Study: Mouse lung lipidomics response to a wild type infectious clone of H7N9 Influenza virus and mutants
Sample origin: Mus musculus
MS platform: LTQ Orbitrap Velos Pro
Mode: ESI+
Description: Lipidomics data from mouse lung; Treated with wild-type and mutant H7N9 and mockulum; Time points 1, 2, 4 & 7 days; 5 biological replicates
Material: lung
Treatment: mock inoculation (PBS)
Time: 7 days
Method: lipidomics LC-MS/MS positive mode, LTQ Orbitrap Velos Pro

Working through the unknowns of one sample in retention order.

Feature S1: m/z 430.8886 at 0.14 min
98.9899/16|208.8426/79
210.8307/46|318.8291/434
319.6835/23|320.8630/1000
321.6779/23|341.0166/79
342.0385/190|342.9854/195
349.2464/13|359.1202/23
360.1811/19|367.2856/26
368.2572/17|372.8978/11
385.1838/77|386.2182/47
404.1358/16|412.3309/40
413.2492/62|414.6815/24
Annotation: Likely inorganic or metal-containing ion. A better scan would help confirm this.

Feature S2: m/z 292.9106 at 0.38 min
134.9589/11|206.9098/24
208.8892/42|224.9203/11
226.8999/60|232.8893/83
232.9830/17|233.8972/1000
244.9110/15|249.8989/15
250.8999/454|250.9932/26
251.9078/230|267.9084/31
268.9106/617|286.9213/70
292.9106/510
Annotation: Likely inorganic or metal-containing ion.

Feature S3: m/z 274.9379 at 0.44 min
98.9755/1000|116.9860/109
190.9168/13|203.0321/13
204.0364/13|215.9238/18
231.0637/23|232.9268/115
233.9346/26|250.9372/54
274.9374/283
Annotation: Likely inorganic or metal-containing ion.

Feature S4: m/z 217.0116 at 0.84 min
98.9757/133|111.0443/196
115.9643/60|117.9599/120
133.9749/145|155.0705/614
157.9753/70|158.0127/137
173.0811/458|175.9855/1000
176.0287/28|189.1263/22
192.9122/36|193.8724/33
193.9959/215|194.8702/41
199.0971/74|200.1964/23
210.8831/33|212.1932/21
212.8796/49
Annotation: No annotation.

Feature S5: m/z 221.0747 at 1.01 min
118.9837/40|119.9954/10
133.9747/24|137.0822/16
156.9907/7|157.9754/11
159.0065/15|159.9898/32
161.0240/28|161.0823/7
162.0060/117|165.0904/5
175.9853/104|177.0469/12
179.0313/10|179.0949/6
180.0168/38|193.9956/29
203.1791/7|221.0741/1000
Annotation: Low-mass fragments fit 161.0823 C8H9N4+.

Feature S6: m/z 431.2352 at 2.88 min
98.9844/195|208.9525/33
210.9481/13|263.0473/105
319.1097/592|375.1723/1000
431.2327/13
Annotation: Precursor loses C4H8 to 375.1723. Formula candidates: C25H36O4P+ 0.20.

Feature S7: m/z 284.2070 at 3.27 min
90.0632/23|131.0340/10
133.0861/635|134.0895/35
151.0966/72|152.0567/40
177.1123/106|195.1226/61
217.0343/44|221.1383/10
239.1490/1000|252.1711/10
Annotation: Ion formula probably C12H30NO6+.
Peak formulas, by exact mass: 239.1490 = C10H23O6+ loss of C2H7N; 195.1226 = C8H19O5+ loss of C4H11NO; 151.0966 = C6H15O4+ loss of C6H15NO2; 133.0861 = C6H13O3+ loss of C6H17NO3
Candidates for C12H26O6 [M+NH4]+, with the chance of each: 3,6,9,12,15-Pentaoxaheptadecan-1-ol, CCOCCOCCOCCOCCOCCO, p=0.12; none of these, p=0.88

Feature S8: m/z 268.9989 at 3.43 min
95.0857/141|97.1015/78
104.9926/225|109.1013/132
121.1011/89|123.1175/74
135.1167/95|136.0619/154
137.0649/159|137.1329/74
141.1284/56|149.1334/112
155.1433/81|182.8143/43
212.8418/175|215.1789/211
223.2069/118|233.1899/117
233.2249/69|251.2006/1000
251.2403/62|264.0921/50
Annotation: No confident match or formula.

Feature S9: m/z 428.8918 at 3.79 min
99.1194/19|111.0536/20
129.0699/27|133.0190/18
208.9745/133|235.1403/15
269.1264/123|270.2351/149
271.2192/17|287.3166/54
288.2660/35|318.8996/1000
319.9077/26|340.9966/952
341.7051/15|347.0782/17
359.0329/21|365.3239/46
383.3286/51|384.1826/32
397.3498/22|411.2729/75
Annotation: Ion formula C9H16Cl6O4P+; adduct and structure open. A better scan would help confirm this. Much of the strong signal is not assigned to this ion.

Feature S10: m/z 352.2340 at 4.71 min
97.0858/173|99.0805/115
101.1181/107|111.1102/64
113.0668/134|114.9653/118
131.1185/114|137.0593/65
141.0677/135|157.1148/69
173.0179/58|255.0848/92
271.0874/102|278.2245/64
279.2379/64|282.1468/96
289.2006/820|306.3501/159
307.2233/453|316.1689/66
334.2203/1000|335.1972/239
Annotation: Low-mass fragments fit 131.1185 C6H15N2O+, 99.0805 C6H11O+.

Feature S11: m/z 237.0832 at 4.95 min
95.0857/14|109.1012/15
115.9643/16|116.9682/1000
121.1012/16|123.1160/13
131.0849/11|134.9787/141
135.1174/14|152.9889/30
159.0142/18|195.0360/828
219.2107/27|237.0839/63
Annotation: Reads as calcium adduct ion (CaC8H21O3S+).

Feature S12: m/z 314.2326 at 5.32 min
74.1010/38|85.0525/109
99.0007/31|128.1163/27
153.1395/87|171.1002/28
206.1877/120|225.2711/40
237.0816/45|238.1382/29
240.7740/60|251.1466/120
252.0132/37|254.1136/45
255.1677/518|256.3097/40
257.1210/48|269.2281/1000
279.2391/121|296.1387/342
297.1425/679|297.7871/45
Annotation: Ion formula C17H32NO4+; adduct and structure open. A better scan would help confirm this. Much of the strong signal is not assigned to this ion.

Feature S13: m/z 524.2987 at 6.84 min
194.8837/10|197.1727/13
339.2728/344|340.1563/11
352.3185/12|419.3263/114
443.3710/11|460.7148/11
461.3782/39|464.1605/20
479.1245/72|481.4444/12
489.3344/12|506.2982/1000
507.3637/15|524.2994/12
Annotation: Ion formula C24H47NO9P+; adduct and structure open. A better scan would help confirm this. Much of the strong signal is not assigned to this ion.

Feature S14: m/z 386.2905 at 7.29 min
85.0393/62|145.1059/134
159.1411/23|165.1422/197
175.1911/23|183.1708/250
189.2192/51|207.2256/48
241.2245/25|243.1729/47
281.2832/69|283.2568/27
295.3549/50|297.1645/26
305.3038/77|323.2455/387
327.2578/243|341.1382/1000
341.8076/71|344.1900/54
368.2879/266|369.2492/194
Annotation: Ion formula probably C21H40NO5+. A better scan would help confirm this. Much of the strong signal is not assigned to this ion.

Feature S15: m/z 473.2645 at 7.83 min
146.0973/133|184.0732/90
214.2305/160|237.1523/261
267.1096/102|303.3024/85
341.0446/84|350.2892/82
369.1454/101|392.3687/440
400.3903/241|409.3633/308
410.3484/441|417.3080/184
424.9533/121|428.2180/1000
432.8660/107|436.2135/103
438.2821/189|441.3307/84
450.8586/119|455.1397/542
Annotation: Ion formula probably C26H37N2O6+. Much of the strong signal is not assigned to this ion.

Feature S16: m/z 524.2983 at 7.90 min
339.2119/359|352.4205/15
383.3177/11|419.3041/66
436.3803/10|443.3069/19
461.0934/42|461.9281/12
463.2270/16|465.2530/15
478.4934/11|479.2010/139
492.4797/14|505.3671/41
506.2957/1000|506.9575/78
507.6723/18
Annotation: Ion formula C24H47NO9P+; adduct and structure open. A better scan would help confirm this. Much of the strong signal is not assigned to this ion.

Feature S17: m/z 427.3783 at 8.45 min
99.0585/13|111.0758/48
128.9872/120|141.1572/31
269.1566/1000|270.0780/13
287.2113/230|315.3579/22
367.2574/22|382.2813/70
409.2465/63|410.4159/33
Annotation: Ion formula C26H51O4+; adduct and structure open. A better scan would help confirm this. Much of the strong signal is not assigned to this ion.

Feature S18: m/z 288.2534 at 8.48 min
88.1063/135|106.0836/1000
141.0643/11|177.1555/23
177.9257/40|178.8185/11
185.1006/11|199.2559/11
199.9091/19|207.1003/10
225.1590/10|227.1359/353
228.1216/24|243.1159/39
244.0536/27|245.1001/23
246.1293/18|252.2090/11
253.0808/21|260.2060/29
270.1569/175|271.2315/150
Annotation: Ion formula probably C16H34NO3+. Much of the strong signal is not assigned to this ion.

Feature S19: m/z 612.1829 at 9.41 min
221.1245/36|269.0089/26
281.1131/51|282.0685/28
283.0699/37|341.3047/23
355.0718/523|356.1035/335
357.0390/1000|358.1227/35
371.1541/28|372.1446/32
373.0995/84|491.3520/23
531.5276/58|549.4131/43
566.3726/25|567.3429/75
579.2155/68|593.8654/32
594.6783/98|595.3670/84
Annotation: Likely siloxane background ion. A better scan would help confirm this.

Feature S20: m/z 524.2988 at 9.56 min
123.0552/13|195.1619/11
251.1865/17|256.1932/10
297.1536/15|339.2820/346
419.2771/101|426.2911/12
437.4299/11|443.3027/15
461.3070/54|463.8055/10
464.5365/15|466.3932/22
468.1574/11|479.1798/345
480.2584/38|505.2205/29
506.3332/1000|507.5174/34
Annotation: Ion formula C24H47NO9P+; adduct and structure open. A better scan would help confirm this. Much of the strong signal is not assigned to this ion.

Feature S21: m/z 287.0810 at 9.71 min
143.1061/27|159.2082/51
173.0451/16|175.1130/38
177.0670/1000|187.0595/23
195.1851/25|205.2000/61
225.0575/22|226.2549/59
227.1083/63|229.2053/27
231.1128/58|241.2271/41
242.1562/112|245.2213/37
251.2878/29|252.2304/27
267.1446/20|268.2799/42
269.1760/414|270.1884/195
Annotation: [M+H]+ of C9H20O6P2; best candidate, uncertain: CCC1(COP(C)(=O)OC)COP(C)(=O)OC1.
Peak formulas, by exact mass: 177.0670 = C7H14O3P+ loss of C2H7O3P
Candidates for C9H20O6P2 [M+H]+, with the chance of each: CCC1(COP(C)(=O)OC)COP(C)(=O)OC1, p=0.51; none of these, p=0.49

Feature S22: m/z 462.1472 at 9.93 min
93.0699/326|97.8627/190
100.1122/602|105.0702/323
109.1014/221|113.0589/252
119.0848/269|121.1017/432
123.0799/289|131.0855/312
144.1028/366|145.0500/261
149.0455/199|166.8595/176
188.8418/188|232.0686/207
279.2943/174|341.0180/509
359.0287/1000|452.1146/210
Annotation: Low-mass fragments fit 144.1028 C7H14NO2+, 131.0855 C10H11+, 121.1017 C9H13+, 109.1014 C8H13+, 105.0702 C8H9+, 100.1122 C6H14N+, 93.0699 C7H9+.
